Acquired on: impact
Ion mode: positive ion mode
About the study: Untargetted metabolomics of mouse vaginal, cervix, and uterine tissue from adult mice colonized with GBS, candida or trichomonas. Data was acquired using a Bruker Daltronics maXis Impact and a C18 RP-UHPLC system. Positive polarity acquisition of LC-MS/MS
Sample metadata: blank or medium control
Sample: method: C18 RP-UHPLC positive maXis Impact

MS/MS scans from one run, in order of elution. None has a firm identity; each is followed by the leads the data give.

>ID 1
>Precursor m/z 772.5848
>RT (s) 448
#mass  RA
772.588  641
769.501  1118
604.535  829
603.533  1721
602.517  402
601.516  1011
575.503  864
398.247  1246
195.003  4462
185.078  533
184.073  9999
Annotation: Best ion formula, uncertain: C43H83NO8P+.
Peak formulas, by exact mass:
  772.588 precursor
  603.533 C39H71O4+ (loss of C4H12NO4P)
  601.516 C39H69O4+ (loss of C4H14NO4P)
  575.503 C37H67O4+ (loss of C6H16NO4P)
  184.073 C5H15NO4P+

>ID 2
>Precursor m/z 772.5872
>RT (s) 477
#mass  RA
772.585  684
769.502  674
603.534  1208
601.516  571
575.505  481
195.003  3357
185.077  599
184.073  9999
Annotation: Best ion formula, uncertain: C43H83NO8P+.
Peak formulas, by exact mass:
  772.585 precursor
  603.534 C39H71O4+ (loss of C4H12NO4P)
  601.516 C39H69O4+ (loss of C4H14NO4P)
  575.505 C37H67O4+ (loss of C6H16NO4P)
  184.073 C5H15NO4P+

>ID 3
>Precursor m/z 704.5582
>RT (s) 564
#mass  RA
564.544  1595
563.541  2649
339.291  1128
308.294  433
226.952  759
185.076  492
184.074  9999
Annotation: Best ion formula, uncertain: C39H79NO7P+. Likely class: Glycerophospholipids.
Peak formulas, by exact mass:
  563.541 C37H71O3+ (loss of C2H8NO4P)
  339.291 C21H39O3+
  308.294 C20H38NO+
  184.074 C5H15NO4P+

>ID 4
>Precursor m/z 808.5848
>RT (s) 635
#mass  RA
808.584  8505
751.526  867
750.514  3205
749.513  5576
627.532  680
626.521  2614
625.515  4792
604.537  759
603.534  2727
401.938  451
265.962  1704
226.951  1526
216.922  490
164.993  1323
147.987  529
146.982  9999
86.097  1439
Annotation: The ion is C44H84NNaO8P+. Likely class: Glycerophospholipids.
Peak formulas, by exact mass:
  808.584 precursor
  751.526 C41H77NaO8P+ (loss of C3H7N)
  750.514 C41H76NaO8P+•
  749.513 C41H75NaO8P+ (loss of C3H9N)
  164.993 C2H7NaO5P+
  146.982 C2H5NaO4P+
  86.097 C5H12N+

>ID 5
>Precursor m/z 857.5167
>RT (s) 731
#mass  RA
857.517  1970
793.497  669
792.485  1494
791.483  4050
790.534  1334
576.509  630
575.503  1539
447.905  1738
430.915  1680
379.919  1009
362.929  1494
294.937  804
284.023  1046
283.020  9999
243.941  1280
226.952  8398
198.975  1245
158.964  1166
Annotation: C43H79NaO13P+; most likely C43H79O13P as [M+Na]+. No structure assigned.

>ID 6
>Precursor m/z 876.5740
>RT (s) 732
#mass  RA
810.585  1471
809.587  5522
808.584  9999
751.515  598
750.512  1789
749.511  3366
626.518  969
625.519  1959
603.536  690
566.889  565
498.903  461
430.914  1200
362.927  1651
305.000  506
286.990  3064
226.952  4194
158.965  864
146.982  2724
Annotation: Best ion formula, uncertain: C47H84NNaO10P+. Another ion of the same compound would help confirm this.
